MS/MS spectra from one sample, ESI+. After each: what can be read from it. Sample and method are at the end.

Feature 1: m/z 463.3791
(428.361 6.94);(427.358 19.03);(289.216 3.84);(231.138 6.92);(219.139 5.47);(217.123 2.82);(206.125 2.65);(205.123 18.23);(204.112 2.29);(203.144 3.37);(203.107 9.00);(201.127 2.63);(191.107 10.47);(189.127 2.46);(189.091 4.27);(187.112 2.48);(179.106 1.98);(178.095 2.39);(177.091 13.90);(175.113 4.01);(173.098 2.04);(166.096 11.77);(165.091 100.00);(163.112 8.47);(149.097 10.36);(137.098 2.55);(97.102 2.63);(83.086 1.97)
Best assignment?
[M+H]+ of C29H50O4; a weak lead is Cc1c(C)c2c(c(C)c1O)CCC(C)(CCCC(C)CCCC(C)(O)CCCC(C)(C)O)O2 or something close to it. Likely class: Prenol lipids. Confidence 0.51. tR 8.3 min.
Ranked candidates for C29H50O4 [M+H]+: Cc1c(C)c2c(c(C)c1O)CCC(C)(CCCC(C)CCCC(C)(O)CCCC(C)(C)O)O2: 0.37 | CC1=C(C)C(=O)C(CCC(C)(O)CCCC(C)CCCC(C)CCCC(C)(C)O)=C(C)C1=O: 0.10 | Cc1c(C)c2c(c(C)c1O)CCC(C)(CCCC(C)CC(O)CC(C)CCCC(C)(C)O)O2: 0.09 | Cc1c(C)c2c(c(C)c1O)CC(O)C(C)(CCCC(C)CCCC(C)CCCC(C)CO)O2 (in silico): 0.04 | other: 0.40
Peak assignments: 149.097 C10H13O+ | 163.112 C11H15O+ | 165.091 C10H13O2+ | 175.113 C12H15O+ | 177.091 C11H13O2+ | 189.091 C12H13O2+ | 191.107 C12H15O2+ | 203.107 C13H15O2+ | 205.123 C13H17O2+ | 219.139 C14H19O2+ | 231.138 C15H19O2+ | 427.358 C29H47O2+

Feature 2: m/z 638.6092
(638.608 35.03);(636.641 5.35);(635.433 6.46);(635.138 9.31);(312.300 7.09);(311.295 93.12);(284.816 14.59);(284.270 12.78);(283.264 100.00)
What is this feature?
Ion formula probably C40H80NO4+. Confidence 0.84. tR 9.7 min.
Peak assignments: 283.264 C18H35O2+ | 311.295 C20H39O2+ | 638.608 C40H80NO4+ precursor

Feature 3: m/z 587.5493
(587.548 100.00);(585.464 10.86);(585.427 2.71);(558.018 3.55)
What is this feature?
The ion is C36H72N2NaO2+. This ion alone may not settle the call. tR 9.9 min.

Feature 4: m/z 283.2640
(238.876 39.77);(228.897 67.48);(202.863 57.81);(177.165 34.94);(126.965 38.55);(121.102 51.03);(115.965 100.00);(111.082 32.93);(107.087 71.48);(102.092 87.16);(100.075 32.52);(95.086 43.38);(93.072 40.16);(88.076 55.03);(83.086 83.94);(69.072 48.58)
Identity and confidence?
Ion formula probably C18H35O2+. Much of the strong signal is not assigned to this ion. tR 8.6 min.

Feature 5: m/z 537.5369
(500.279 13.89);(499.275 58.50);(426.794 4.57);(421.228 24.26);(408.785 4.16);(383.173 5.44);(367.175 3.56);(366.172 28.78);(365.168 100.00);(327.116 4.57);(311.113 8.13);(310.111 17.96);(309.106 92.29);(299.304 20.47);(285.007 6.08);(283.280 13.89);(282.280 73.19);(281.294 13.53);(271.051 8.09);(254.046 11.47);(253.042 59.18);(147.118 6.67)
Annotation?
The ion is C34H69N2O2+. Much of the strong signal is not assigned to this ion. tR 9.8 min.

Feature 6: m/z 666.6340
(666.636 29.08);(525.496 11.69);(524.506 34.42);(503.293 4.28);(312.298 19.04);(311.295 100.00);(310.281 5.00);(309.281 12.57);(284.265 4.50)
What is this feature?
Ion formula probably C42H84NO4+. Confidence 0.64. tR 8.9 min.
Peak assignments: 309.281 C20H37O2+ | 311.295 C20H39O2+ | 524.506 C33H66NO3+ | 666.636 C42H84NO4+ precursor

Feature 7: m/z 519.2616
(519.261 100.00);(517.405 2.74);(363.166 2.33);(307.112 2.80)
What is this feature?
Ion formula probably C32H36N2NaO3+. This ion alone may not settle the call. tR 8.5 min.

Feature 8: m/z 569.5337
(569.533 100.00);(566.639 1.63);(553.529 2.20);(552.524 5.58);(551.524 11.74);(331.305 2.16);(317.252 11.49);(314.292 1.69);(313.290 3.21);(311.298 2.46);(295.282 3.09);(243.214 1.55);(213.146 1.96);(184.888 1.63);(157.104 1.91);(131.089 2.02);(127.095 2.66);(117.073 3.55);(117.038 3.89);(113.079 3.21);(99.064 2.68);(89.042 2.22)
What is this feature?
Ion formula probably C39H69O2+. A better scan would help confirm this. tR 8.5 min.

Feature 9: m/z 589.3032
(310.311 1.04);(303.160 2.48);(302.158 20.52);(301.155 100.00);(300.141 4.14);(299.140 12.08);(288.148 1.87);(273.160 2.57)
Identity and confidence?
[M+H]+ of C33H40N4O6; a weak lead is CCC1=C(C)C(=O)NC1=Cc1[nH]c(Cc2[nH]c(CC3=NC(=O)C(C)=C3CC)c(CCC(=O)O)c2C)c(C)c1CCC(=O)O or something close to it. Likely class: Tetrapyrroles and derivatives. Confidence 0.51. tR 9.1 min.
Ranked candidates for C33H40N4O6 [M+H]+: CCC1=C(C)C(=Cc2[nH]c(Cc3[nH]c(C=C4NC(=O)C(CC)=C4C)c(C)c3CCC(=O)O)c(CCC(=O)O)c2C)NC1=O: 0.25 | CCC1=C(C)C(=Cc2[nH]c(Cc3[nH]c(C=C4NC(=O)C(C)=C4CC)c(C)c3CCC(=O)O)c(CCC(=O)O)c2C)NC1=O: 0.20 | CCC1=C(C)C(=O)N=C1Cc1[nH]c(Cc2[nH]c(CC3=NC(=O)C(C)=C3CC)c(C)c2CCC(=O)O)c(CCC(=O)O)c1C: 0.06 | CCC1=C(C)C(=O)NC1=Cc1[nH]c(Cc2[nH]c(CC3=NC(=O)C(C)=C3CC)c(CCC(=O)O)c2C)c(C)c1CCC(=O)O: 0.04 | other: 0.45
Peak assignments: 299.140 C17H19N2O3+ | 301.155 C17H21N2O3+

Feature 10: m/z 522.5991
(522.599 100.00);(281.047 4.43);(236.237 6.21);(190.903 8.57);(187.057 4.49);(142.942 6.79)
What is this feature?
Ion formula probably C36H76N+. tR 10.0 min.

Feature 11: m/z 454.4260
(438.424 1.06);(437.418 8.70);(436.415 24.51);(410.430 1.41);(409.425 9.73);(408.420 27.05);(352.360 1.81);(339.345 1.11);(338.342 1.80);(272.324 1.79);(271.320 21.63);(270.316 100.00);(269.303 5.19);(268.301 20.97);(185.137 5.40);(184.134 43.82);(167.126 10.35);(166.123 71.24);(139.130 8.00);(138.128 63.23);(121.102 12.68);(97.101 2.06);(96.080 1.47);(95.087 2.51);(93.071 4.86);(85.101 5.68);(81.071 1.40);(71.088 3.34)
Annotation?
[M+H]+ of C28H55NO3; a weak lead is 10-(octadecylamino)-10-oxodecanoic acid, CCCCCCCCCCCCCCCCCCNC(=O)CCCCCCCCC(=O)O or something close to it. Likely class: Fatty Acyls. Confidence 0.69. tR 9.3 min.
Ranked candidates for C28H55NO3 [M+H]+: 10-(octadecylamino)-10-oxodecanoic acid, CCCCCCCCCCCCCCCCCCNC(=O)CCCCCCCCC(=O)O: 0.69 | other: 0.31
Peak assignments: 85.101 C6H13+ | 121.102 C9H13+ | 138.128 C9H16N+ | 166.123 C10H16NO+ | 184.134 C10H18NO2+ | 268.301 C18H38N+ | 270.316 C18H40N+ | 408.420 C27H54NO+ | 436.415 C28H54NO2+

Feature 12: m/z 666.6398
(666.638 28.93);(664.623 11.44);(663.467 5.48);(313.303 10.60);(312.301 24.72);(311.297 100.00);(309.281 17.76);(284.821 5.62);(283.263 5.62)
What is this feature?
Ion formula probably C42H84NO4+. Confidence 0.64. tR 9.5 min.
Ranked candidates for C42H84NO4 [M]+: dimethylbis[2-(octadecanoyloxy)ethyl]azanium, CCCCCCCCCCCCCCCCCC(=O)OCC[N+](C)(C)CCOC(=O)CCCCCCCCCCCCCCCCC: 0.30 | other: 0.70
Peak assignments: 283.263 C18H35O2+ | 309.281 C20H37O2+ | 311.297 C20H39O2+ | 666.638 C42H84NO4+ precursor

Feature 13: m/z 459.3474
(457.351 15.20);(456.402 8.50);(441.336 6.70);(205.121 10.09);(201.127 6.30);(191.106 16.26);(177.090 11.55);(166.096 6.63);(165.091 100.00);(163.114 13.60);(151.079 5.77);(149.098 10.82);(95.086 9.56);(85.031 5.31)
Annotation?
C29H47O4+; most likely C29H46O4 as [M+H]+. No structure assigned. Likely class: Prenol lipids. A better scan would help confirm this. Confidence 0.82. tR 8.1 min.
Ranked candidates for C29H46O4 [M+H]+: CC(=CCCC(C)CCCC(C)CCCC1(C)CCc2c(C)c(O)c(C)c(C)c2O1)C(=O)O (in silico): 0.12 | Cc1c(C)c2c(c(C=O)c1O)CCC(C)(C(=O)CCC(C)CCCC(C)CCCC(C)C)O2: 0.09 | other: 0.79
Peak assignments: 95.086 C7H11+ | 165.091 C10H13O2+ | 201.127 C14H17O+ | 441.336 C29H45O3+

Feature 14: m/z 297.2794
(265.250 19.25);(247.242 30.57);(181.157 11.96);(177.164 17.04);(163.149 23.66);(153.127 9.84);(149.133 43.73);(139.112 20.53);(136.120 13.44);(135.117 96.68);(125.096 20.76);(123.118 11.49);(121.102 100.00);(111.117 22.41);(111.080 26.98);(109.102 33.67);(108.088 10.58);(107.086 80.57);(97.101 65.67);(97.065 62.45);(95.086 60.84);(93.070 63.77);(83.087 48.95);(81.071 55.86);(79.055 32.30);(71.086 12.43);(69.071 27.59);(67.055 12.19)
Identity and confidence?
C19H37O2+; most likely C19H36O2 as [M+H]+. No structure assigned. Likely class: Fatty Acyls. Confidence 0.82. tR 8.2 min.
Peak assignments: 67.055 C5H7+ | 69.071 C5H9+ | 71.086 C5H11+ | 79.055 C6H7+ | 81.071 C6H9+ | 83.087 C6H11+ | 93.070 C7H9+ | 95.086 C7H11+ | 97.065 C6H9O+ | 97.101 C7H13+ | 107.086 C8H11+ | 109.102 C8H13+ | 111.080 C7H11O+ | 111.117 C8H15+ | 121.102 C9H13+ | 125.096 C8H13O+ | 135.117 C10H15+ | 139.112 C9H15O+ | 149.133 C11H17+ | 153.127 C10H17O+ | 163.149 C12H19+ | 247.242 C18H31+

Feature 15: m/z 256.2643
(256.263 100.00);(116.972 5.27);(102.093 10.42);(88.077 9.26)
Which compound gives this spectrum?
The ion is C16H34NO+. A better scan would help confirm this. tR 7.9 min.

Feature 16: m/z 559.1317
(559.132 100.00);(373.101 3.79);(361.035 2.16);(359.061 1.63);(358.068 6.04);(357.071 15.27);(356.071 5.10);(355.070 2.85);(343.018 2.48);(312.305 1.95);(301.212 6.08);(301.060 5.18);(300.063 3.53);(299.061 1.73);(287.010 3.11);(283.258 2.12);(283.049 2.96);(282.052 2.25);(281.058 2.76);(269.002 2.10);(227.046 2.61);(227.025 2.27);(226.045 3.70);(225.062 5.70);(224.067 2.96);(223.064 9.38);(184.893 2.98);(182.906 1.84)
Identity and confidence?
Likely siloxane background ion. A better scan would help confirm this. Confidence 0.93. tR 8.5 min.

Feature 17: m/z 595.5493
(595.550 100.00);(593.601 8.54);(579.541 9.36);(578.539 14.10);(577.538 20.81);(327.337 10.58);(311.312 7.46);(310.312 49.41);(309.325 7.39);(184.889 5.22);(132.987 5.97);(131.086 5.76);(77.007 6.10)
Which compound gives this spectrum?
Precursor loses H2O to 577.538. Low-mass fragments fit 131.086 C10H11+. tR 8.6 min.

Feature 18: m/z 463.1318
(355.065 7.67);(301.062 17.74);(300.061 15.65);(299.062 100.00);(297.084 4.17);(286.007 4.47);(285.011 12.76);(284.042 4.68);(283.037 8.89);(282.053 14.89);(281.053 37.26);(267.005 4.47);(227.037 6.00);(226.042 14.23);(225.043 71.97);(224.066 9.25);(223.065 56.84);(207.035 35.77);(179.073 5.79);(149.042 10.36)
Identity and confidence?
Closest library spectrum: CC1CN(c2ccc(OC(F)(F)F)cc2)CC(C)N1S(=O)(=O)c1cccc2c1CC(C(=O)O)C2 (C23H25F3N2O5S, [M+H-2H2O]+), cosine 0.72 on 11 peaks; too weak to name it. tR 7.9 min.

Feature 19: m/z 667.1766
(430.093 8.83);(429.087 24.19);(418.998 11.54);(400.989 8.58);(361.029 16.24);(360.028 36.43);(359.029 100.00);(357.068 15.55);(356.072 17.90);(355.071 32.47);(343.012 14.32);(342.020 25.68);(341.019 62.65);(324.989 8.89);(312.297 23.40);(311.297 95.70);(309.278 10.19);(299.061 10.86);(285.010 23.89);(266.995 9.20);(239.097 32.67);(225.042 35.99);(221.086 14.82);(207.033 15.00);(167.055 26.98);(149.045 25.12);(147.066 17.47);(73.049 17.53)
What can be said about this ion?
Likely siloxane background ion. Confidence 0.95. tR 9.5 min.

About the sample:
Organism or sample type: Acinonyx jubatus
Mass spectrometer: maXis
Preparation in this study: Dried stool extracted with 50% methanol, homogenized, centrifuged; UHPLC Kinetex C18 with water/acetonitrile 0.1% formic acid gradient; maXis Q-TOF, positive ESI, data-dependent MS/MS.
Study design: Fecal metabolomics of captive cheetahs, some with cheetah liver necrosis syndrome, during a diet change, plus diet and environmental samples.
Material: feces
Health: healthy
Time: day 20 of diet change
Project: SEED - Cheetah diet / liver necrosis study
Tags: cheetah, liver, diet, food, fecal
Accession: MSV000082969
